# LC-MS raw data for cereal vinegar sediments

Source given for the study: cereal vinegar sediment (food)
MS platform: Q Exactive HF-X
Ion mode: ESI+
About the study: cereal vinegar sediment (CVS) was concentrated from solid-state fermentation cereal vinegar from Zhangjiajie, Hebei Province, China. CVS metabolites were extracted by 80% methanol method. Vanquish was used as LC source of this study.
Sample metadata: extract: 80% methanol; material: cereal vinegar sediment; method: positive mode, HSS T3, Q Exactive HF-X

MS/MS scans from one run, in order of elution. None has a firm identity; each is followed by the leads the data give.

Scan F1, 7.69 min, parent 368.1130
70.0659(982) [C4H8N+];81.0342(610) [C5H5O+];86.0972(507);109.0290(305) [C6H5O2+];120.0811(302) [C8H10N+];174.1129(219);192.0654(221) [C10H10NO3+];198.0919(522) [C13H12NO+];207.1135(216);222.0982(284);226.0500(324) [C13H8NO3+];242.0817(510) [C14H12NO3+];294.1124(304);307.0849(756) [C18H13NO4+•];308.0917(837);322.1122(385);350.1051(685) [C20H16NO5+ (loss of H2O)];368.1133(1000) [C20H18NO6+ (precursor)]
Result: C20H18NO6+; most likely C20H17NO6 as [M+H]+. No structure assigned.

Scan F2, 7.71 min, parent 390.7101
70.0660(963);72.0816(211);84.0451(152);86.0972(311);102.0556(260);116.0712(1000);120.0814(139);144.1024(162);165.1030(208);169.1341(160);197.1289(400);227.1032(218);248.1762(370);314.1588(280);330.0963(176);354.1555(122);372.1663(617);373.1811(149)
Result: By mass alone: 169.1341 C9H17N2O+, 165.1030 C9H13N2O+, 144.1024 C7H14NO2+, 120.0814 C8H10N+, 116.0712 C5H10NO2+, 102.0556 C4H8NO2+, 86.0972 C5H12N+, 84.0451 C4H6NO+, 72.0816 C4H10N+, 70.0660 C4H8N+. Commonly read as 86.0972 (leucine or isoleucine immonium), 84.0451 (glutamate or glutamine fragment), 70.0660 (proline immonium), though other structures fit. Formula: undetermined. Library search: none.

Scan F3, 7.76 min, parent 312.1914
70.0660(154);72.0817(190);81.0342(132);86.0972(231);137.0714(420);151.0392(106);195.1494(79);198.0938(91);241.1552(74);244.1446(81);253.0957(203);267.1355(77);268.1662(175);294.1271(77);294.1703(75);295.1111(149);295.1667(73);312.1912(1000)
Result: Neutral losses: NH3 to 295.1667, C2H7N to 267.1355. By mass alone: 137.0714 C7H9N2O+, 86.0972 C5H12N+, 81.0342 C5H5O+, 72.0817 C4H10N+, 70.0660 C4H8N+. Commonly read as 86.0972 (leucine or isoleucine immonium), 70.0660 (proline immonium), though other structures fit. Formula: undetermined. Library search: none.

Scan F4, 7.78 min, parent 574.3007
70.0660(409) [C4H8N+];72.0816(64) [C4H10N+];84.0451(52) [C4H6NO+];86.0972(200) [C5H12N+];110.0718(200) [C5H8N3+];116.0712(120) [C5H10NO2+];156.0779(55) [C6H10N3O2+];177.0557(46) [C10H9O3+];191.0826(186) [C10H11N2O2+];213.1229(117) [C8H15N5O2+•];223.1566(102) [C11H19N4O+];245.1151(63);251.1499(123) [C11H23O6+];302.1623(53);318.1567(63);346.1516(1000) [C16H20N5O4+];431.2413(372) [C21H31N6O4+];459.2385(159)
Result: C27H40N7O7+; most likely C27H39N7O7 as [M+H]+. No structure assigned.

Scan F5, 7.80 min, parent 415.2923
70.0659(496) [C4H8N+];72.0815(232) [C4H10N+];81.0339(110) [C5H5O+];86.0972(1000) [C5H12N+];116.0712(179) [C5H10NO2+];126.0918(215) [C7H12NO+];158.1181(325) [C8H16NO2+];159.1218(175);185.1657(255) [C10H21N2O+];195.1131(108) [C10H15N2O2+];199.1811(207) [C11H23N2O+];202.1075(186) [C9H16NO4+];203.1390(157) [C9H19N2O3+];213.1601(183) [C11H21N2O2+];256.2027(228) [C13H26N3O2+];273.1607(146);283.1651(109);295.1081(104)
Result: C20H39N4O5+; most likely C20H38N4O5 as [M+H]+. No structure assigned. This scan alone may not settle the call.

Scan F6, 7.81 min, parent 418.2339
70.0660(146) [C4H8N+];72.0817(48) [C4H10N+];86.0972(90) [C5H12N+];116.0711(40) [C5H10NO2+];126.0918(86) [C7H12NO+];128.0711(1000) [C6H10NO2+];140.0710(56) [C7H10NO2+];144.1026(37);160.0973(168) [C7H14NO3+];178.0867(57) [C10H12NO2+];213.1242(61) [C10H17N2O3+];225.1606(581) [C12H21N2O2+];253.1555(37);259.1674(27);263.1393(72) [C14H19N2O3+];274.1079(33);275.1394(43) [C15H19N2O3+];292.1548(31)
Result: Ion formula probably C22H32N3O5+.
Ranked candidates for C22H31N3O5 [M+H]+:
- CC(=O)N1CCCC1C(=O)NC(Cc1ccccc1)C(=O)NC(CC(C)C)C(=O)O (0.13)
- COc1ccc(NC(=O)NC2C=CC(CC(=O)NC3CCCCC3)OC2CO)cc1 (0.06)
- not listed (0.81)

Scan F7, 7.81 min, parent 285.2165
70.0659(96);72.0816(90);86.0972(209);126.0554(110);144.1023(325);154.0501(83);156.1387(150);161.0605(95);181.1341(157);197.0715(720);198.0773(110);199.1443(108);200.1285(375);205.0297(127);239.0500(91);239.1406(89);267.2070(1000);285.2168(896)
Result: Neutral losses: H2O to 267.2070. By mass alone: 156.1387 C9H18NO+, 144.1023 C7H14NO2+, 126.0554 C6H8NO2+, 86.0972 C5H12N+, 72.0816 C4H10N+, 70.0659 C4H8N+. Commonly read as 86.0972 (leucine or isoleucine immonium), though other structures fit. Formula: undetermined. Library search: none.

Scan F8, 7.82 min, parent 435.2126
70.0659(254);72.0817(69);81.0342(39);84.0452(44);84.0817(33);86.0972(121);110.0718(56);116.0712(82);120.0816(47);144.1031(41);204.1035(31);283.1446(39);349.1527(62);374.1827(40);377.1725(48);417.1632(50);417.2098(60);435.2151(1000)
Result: By mass alone: 144.1031 C7H14NO2+, 120.0816 C8H10N+, 116.0712 C5H10NO2+, 110.0718 C5H8N3+, 86.0972 C5H12N+, 84.0817 C5H10N+, 84.0452 C4H6NO+, 81.0342 C5H5O+, 72.0817 C4H10N+, 70.0659 C4H8N+. Commonly read as 120.0816 (phenylalanine immonium), 110.0718 (histidine immonium), 86.0972 (leucine or isoleucine immonium), though other structures fit. Formula candidates: C22H31N2O7+ 0.35. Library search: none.

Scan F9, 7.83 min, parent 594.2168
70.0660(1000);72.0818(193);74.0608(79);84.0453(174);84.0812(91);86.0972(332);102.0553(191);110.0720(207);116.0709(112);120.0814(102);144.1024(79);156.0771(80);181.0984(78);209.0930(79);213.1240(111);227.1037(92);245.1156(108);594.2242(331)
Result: By mass alone: 156.0771 C6H10N3O2+, 144.1024 C7H14NO2+, 120.0814 C8H10N+, 116.0709 C5H10NO2+, 110.0720 C5H8N3+, 102.0553 C4H8NO2+, 86.0972 C5H12N+, 84.0812 C5H10N+, 84.0453 C4H6NO+, 74.0608 C3H8NO+, 70.0660 C4H8N+. Commonly read as 110.0720 (histidine immonium), 86.0972 (leucine or isoleucine immonium), 84.0453 (glutamate or glutamine fragment), though other structures fit. Formula: undetermined. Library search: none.

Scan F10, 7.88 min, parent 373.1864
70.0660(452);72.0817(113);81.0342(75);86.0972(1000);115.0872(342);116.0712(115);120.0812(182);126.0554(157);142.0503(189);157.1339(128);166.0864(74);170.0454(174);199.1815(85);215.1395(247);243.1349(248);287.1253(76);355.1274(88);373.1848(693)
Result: By mass alone: 157.1339 C8H17N2O+, 142.0503 C6H8NO3+, 126.0554 C6H8NO2+, 120.0812 C8H10N+, 116.0712 C5H10NO2+, 115.0872 C5H11N2O+, 86.0972 C5H12N+, 81.0342 C5H5O+, 72.0817 C4H10N+, 70.0660 C4H8N+. Commonly read as 120.0812 (phenylalanine immonium), 86.0972 (leucine or isoleucine immonium), 70.0660 (proline immonium), though other structures fit. Formula candidates: C19H25N4O4+ 0.37. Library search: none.

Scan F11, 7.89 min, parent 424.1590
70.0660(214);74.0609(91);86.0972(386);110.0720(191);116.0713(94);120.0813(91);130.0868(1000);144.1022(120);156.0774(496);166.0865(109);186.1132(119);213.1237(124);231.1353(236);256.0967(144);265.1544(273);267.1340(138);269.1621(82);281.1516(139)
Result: By mass alone: 156.0774 C6H10N3O2+, 130.0868 C6H12NO2+, 120.0813 C8H10N+, 116.0713 C5H10NO2+, 110.0720 C5H8N3+, 86.0972 C5H12N+, 74.0609 C3H8NO+, 70.0660 C4H8N+. Commonly read as 110.0720 (histidine immonium), 86.0972 (leucine or isoleucine immonium), 70.0660 (proline immonium), though other structures fit. Formula candidates: C19H23N5NaO5+ 0.10. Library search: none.

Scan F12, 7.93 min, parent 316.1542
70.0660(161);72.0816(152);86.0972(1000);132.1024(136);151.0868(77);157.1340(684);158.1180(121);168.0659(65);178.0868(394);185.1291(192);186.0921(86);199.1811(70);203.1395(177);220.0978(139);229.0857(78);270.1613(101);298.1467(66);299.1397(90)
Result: By mass alone: 158.1180 C8H16NO2+, 157.1340 C8H17N2O+, 132.1024 C6H14NO2+, 86.0972 C5H12N+, 72.0816 C4H10N+, 70.0660 C4H8N+. Commonly read as 86.0972 (leucine or isoleucine immonium), 70.0660 (proline immonium), though other structures fit. Formula: undetermined. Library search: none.

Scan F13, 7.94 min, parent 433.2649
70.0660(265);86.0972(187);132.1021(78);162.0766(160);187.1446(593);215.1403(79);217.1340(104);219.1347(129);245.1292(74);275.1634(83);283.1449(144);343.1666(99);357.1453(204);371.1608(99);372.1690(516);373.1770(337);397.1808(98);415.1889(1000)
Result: Ion formula probably C19H37N4O7+. This ion alone may not settle the call.

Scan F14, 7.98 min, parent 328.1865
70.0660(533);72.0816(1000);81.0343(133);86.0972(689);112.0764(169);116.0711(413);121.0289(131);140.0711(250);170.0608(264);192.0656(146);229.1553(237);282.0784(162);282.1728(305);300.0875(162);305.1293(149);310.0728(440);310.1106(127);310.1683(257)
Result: By mass alone: 140.0711 C7H10NO2+, 116.0711 C5H10NO2+, 112.0764 C6H10NO+, 86.0972 C5H12N+, 81.0343 C5H5O+, 72.0816 C4H10N+, 70.0660 C4H8N+. Commonly read as 86.0972 (leucine or isoleucine immonium), 70.0660 (proline immonium), though other structures fit. Formula candidates: C15H26N3O5+ 0.19. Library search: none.

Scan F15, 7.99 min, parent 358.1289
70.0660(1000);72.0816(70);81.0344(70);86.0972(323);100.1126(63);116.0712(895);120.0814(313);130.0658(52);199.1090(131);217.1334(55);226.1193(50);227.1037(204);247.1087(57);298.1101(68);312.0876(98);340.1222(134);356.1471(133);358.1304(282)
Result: By mass alone: 130.0658 C9H8N+, 120.0814 C8H10N+, 116.0712 C5H10NO2+, 100.1126 C6H14N+, 86.0972 C5H12N+, 81.0344 C5H5O+, 72.0816 C4H10N+, 70.0660 C4H8N+. Commonly read as 120.0814 (phenylalanine immonium), 86.0972 (leucine or isoleucine immonium), 70.0660 (proline immonium), though other structures fit. Formula: undetermined. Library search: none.

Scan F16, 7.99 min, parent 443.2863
70.0659(385) [C4H8N+];72.0816(154) [C4H10N+];86.0972(1000) [C5H12N+];110.0716(76) [C5H8N3+];116.0713(233) [C5H10NO2+];136.0396(80) [C7H6NO2+];177.0545(75);187.1441(63) [C9H19N2O2+];197.1292(166) [C10H17N2O2+];215.1394(108) [C10H19N2O3+];229.1554(106) [C11H21N2O3+];281.1525(136);323.1406(121);340.1430(236);355.1683(144);365.1503(117);383.1617(815);425.1739(278)
Result: Ion formula probably C21H39N4O6+.

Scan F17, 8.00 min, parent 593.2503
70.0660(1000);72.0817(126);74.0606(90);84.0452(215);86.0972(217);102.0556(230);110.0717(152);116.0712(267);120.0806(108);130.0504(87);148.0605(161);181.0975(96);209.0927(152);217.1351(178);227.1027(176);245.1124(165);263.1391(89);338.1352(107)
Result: By mass alone: 130.0504 C5H8NO3+, 116.0712 C5H10NO2+, 110.0717 C5H8N3+, 102.0556 C4H8NO2+, 86.0972 C5H12N+, 84.0452 C4H6NO+, 74.0606 C3H8NO+, 72.0817 C4H10N+, 70.0660 C4H8N+. Commonly read as 110.0717 (histidine immonium), 86.0972 (leucine or isoleucine immonium), 84.0452 (glutamate or glutamine fragment), though other structures fit. Formula: undetermined. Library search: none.

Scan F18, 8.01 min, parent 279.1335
70.0659(23);86.0971(1000) [C5H12N+];87.1003(16);120.0812(149) [C8H10N+];121.0289(12);139.0395(17);166.0483(12);166.0867(110) [C9H12NO2+];192.1025(22);206.1182(11);234.1135(25);279.1354(38) [C14H19N2O4+ (precursor)]
Result: Ion formula C14H19N2O4+; adduct and structure open. This scan alone may not settle the call.

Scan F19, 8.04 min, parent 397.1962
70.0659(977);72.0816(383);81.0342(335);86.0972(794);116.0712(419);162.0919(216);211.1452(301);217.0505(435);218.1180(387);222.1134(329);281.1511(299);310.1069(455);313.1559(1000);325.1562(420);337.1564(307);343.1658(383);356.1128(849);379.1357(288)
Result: Neutral losses: 3 H2O to 343.1658. By mass alone: 116.0712 C5H10NO2+, 86.0972 C5H12N+, 81.0342 C5H5O+, 72.0816 C4H10N+, 70.0659 C4H8N+. Commonly read as 86.0972 (leucine or isoleucine immonium), 70.0659 (proline immonium), though other structures fit. Formula: undetermined. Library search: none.

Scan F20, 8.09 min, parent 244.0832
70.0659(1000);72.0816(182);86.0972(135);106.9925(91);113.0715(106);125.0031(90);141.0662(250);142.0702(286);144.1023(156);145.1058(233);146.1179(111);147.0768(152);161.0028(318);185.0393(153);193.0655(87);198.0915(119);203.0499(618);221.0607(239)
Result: By mass alone: 141.0662 C6H9N2O2+, 113.0715 C5H9N2O+, 86.0972 C5H12N+, 72.0816 C4H10N+, 70.0659 C4H8N+. Commonly read as 70.0659 (proline immonium), though other structures fit. Formula: undetermined. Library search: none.

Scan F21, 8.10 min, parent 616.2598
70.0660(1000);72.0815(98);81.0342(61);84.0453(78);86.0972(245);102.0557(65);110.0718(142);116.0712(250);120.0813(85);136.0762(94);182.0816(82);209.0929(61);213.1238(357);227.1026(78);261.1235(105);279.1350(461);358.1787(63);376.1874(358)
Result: By mass alone: 136.0762 C8H10NO+, 120.0813 C8H10N+, 116.0712 C5H10NO2+, 110.0718 C5H8N3+, 102.0557 C4H8NO2+, 86.0972 C5H12N+, 84.0453 C4H6NO+, 81.0342 C5H5O+, 72.0815 C4H10N+, 70.0660 C4H8N+. Commonly read as 86.0972 (leucine or isoleucine immonium), 70.0660 (proline immonium), though other structures fit. Formula: undetermined. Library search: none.

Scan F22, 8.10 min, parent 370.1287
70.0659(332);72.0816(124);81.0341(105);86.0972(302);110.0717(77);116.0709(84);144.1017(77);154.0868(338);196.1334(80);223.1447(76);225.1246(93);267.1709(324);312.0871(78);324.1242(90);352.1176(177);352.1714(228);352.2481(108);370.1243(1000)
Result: Neutral losses: CH2O2 to 324.1242. By mass alone: 154.0868 C8H12NO2+, 116.0709 C5H10NO2+, 110.0717 C5H8N3+, 86.0972 C5H12N+, 81.0341 C5H5O+, 72.0816 C4H10N+, 70.0659 C4H8N+. Commonly read as 110.0717 (histidine immonium), 86.0972 (leucine or isoleucine immonium), 70.0659 (proline immonium), though other structures fit. Formula candidates: C18H22ClN3NaO2+ 0.16. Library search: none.

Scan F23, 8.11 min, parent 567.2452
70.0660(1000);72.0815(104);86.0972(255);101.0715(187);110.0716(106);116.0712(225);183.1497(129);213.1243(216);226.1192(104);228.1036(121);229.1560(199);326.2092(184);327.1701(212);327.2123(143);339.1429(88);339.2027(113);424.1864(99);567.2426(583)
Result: By mass alone: 116.0712 C5H10NO2+, 110.0716 C5H8N3+, 101.0715 C4H9N2O+, 86.0972 C5H12N+, 72.0815 C4H10N+, 70.0660 C4H8N+. Commonly read as 86.0972 (leucine or isoleucine immonium), 70.0660 (proline immonium), though other structures fit. Formula: undetermined. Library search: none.

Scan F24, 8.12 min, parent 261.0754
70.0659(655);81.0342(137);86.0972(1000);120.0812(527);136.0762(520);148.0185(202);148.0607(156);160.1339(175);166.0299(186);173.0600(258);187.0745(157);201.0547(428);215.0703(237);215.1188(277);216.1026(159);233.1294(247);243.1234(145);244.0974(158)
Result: Neutral losses: CH2O2 to 215.0703, C2H4O2 to 201.0547. By mass alone: 86.0972 C5H12N+, 81.0342 C5H5O+, 70.0659 C4H8N+. Commonly read as 86.0972 (leucine or isoleucine immonium), 70.0659 (proline immonium), though other structures fit. Formula candidates: C8H14N4O4P+ 0.17. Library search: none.

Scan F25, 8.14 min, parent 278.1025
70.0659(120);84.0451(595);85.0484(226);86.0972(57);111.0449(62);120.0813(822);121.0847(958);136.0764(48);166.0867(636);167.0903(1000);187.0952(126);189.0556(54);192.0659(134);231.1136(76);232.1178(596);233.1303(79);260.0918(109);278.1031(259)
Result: Ion formula C14H16NO5+; adduct and structure open. This scan alone may not settle the call.
